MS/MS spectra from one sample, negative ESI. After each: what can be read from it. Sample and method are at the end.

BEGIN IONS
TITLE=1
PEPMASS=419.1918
59.014 100 C2H3O2-
255.234 32
337.239 27
365.970 27
113.062 24 C6H9O2-
183.006 22
73.030 22 C3H5O2-
389.221 21
72.011 20
END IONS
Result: Ion formula C19H31O10-; adduct and structure open. A better scan would help confirm this. Estimated probability 0.95. The spectrum may be mixed. It comes off at 263 s. Collision energy 30.

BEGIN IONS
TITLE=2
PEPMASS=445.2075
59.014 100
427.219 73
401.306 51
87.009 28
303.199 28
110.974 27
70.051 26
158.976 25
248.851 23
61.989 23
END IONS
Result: Ion formula C21H33O10-; adduct and structure open. A better scan would help confirm this. Some main peaks are unassigned, so the spectrum may be mixed. The spectrum may be mixed. It comes off at 263 s. Collision energy 30.

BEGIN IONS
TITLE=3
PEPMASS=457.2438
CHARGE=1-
59.014 100 C2H3O2-
87.009 34 C3H3O3-
82.927 30
319.890 25
196.860 25
END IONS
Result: Tentative composition C23H37O9-. Estimated probability 0.88. The spectrum may be mixed. It comes off at 263 s. Collision energy 30.

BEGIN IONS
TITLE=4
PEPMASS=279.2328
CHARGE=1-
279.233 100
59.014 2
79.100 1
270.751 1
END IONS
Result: Tentative composition C18H31O2-. A better scan would help confirm this. It comes off at 263 s. Collision energy 30.

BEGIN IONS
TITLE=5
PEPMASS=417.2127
59.014 100 C2H3O2-
395.702 7
331.810 6
170.952 6
80.894 5
END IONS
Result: Tentative composition C20H33O9-. Estimated probability 0.64. The spectrum may be mixed. It comes off at 264 s. Collision energy 30.

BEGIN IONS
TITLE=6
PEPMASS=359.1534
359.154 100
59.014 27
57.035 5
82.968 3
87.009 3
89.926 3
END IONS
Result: Ranked ion formulas (unconfirmed): C17H27O6S-, score 0.46. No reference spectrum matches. The spectrum may be mixed. It comes off at 264 s. Collision energy 30.

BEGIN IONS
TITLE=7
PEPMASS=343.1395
59.014 100 C2H3O2-
343.137 43 C16H23O8- (precursor)
57.035 36 C3H5O-
77.004 29
214.976 28
END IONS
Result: Tentative composition C16H23O8-. Estimated probability 0.85. The spectrum may be mixed. It comes off at 264 s. Collision energy 30.

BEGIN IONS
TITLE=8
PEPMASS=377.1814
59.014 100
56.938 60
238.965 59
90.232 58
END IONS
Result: Tentative composition C17H29O9-. Some main peaks are unassigned, so the spectrum may be mixed. The spectrum may be mixed. It comes off at 264 s. Collision energy 30.

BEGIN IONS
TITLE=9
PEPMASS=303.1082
59.014 100 C2H3O2-
87.009 37 C3H3O3-
73.029 28 C3H5O2-
143.036 26 C6H7O4- loss of C7H12O4
91.065 25
273.767 23
END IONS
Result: Ion formula C13H19O8-; adduct and structure open. A better scan would help confirm this. Estimated probability 0.93. The spectrum may be mixed. It comes off at 264 s. Collision energy 30.

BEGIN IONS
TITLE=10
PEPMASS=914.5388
267.233 100 C17H31O2-
281.249 57 C18H33O2-
840.539 43 C45H79NO11P- loss of C2H2O3
351.220 24 C23H29NO2-•
279.230 24
320.934 23
168.043 23 C4H11NO4P-
351.701 21
216.968 20
236.919 19
183.100 18
277.049 18 C10H14O7P-
END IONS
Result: Tentative composition C47H81NO14P-. This ion alone may not settle the call. Estimated probability 0.65. It comes off at 264 s. Collision energy 30.

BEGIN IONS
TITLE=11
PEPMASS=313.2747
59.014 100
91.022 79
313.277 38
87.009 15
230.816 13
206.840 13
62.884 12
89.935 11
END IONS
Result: Tentative composition C19H37O3-. A better scan would help confirm this. The spectrum may be mixed. It comes off at 265 s. Collision energy 30.

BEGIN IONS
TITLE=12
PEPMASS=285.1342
59.014 100 C2H3O2-
267.198 54
285.136 49 C14H21O6- (precursor)
93.022 33
87.009 32 C3H3O3- loss of C11H18O3
194.163 29
END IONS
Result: Tentative composition C14H21O6-. Estimated probability 0.51. The spectrum may be mixed. It comes off at 265 s. Collision energy 30.

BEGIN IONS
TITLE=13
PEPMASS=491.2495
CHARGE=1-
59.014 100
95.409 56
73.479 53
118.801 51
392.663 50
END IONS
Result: Tentative composition C23H39O11-. A better scan would help confirm this. Some main peaks are unassigned, so the spectrum may be mixed. The spectrum may be mixed. It comes off at 266 s. Collision energy 30.

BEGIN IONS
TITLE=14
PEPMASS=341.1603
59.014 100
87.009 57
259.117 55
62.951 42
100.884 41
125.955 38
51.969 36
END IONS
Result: Ion formula C17H25O7-; adduct and structure open. A better scan would help confirm this. The spectrum may be mixed. It comes off at 266 s. Collision energy 30.

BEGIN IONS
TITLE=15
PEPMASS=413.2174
59.014 100 C2H3O2-
116.856 30
107.974 28
116.964 28
END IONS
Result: Tentative composition C21H33O8-. Estimated probability 0.72. The spectrum may be mixed. It comes off at 266 s. Collision energy 30.
Candidates for C20H32O6 [M+HCOO]-, with the chance of each: Platenolide A, CCC1CC(C)C(=O)C=CC=CCC(C)OC(=O)CC(O)C(OC)C1O: 0.11 | none of these: 0.89

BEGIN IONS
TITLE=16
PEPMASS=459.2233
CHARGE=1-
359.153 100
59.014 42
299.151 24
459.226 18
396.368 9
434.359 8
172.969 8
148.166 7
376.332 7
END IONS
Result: Tentative composition C22H35O10-. This ion alone may not settle the call. The spectrum may be mixed. It comes off at 266 s. Collision energy 30.

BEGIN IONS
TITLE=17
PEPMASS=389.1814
59.014 100 C2H3O2-
57.575 5
329.157 4
150.937 4
307.574 4
68.771 4
END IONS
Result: Tentative composition C18H29O9-. Estimated probability 0.90. The spectrum may be mixed. It comes off at 267 s. Collision energy 30.

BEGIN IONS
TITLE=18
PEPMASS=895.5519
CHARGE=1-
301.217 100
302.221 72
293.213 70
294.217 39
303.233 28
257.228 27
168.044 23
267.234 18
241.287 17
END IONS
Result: [M+CH3COO]- of C46H78NO10P; a weak lead is CCCCCC=CCC=CCC=CC=CC(O)CCCC(=O)OC(COC(=O)CCCCCCCCc1oc(CCC)c(C)c1C)COP(=O)([O-])OCC[N+](C)(C)C or something close to it. Class: Glycerophospholipids. What was isolated is the M+1 isotope of that ion. Estimated probability 0.52. It comes off at 267 s. Collision energy 30.

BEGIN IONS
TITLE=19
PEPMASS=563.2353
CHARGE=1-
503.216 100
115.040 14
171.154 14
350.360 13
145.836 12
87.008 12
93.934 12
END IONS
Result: Losses from the precursor: C2H4O2 to 503.216. Ranked ion formulas (unconfirmed): C32H33F2N2O5-, score 0.88. If C32H33F2N2O5-: peaks explained: 503.216 C30H29F2N2O3-, 115.040 C5H7O3-, 87.008 C3H3O3-. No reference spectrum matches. It comes off at 267 s. Collision energy 30.

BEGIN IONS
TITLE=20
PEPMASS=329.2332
59.014 100 C2H3O2-
143.072 23 C7H11O3- loss of C11H22O2
87.009 19 C3H3O3-
165.998 16
END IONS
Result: Tentative composition C18H33O5-. Estimated probability 0.57. The spectrum may be mixed. It comes off at 267 s. Collision energy 30.

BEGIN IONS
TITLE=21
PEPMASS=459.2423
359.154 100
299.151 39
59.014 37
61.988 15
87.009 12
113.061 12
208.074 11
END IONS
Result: No confident formula. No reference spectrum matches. The spectrum may be mixed. It comes off at 267 s. Collision energy 30.

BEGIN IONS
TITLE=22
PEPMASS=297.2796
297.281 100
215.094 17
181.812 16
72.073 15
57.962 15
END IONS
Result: Tentative composition C19H37O2-. The spectrum may be mixed. It comes off at 267 s. Collision energy 30.

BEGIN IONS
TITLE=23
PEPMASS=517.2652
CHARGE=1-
59.014 100 C2H3O2-
97.066 64 C6H9O-
99.044 56
513.185 54
156.005 50
END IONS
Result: Tentative composition C25H41O11-. This ion alone may not settle the call. Estimated probability 0.82. The spectrum may be mixed. It comes off at 268 s. Collision energy 30.

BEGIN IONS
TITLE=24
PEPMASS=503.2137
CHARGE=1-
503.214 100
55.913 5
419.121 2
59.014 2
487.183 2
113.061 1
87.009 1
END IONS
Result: No confident formula. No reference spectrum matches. It comes off at 268 s. Collision energy 30.

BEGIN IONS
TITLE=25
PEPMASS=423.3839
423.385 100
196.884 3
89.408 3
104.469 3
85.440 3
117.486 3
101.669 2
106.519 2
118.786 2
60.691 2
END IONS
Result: Tentative composition C27H51O3-. A better scan would help confirm this. It comes off at 268 s. Collision energy 30.

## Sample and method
Mass spectrometer: Thermo Orbitrap ID-X Tribrid
Preparation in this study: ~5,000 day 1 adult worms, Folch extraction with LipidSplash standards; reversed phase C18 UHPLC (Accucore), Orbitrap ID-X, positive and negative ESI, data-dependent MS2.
Run type: pooled QC
Method: negative mode lipidomics, C18
This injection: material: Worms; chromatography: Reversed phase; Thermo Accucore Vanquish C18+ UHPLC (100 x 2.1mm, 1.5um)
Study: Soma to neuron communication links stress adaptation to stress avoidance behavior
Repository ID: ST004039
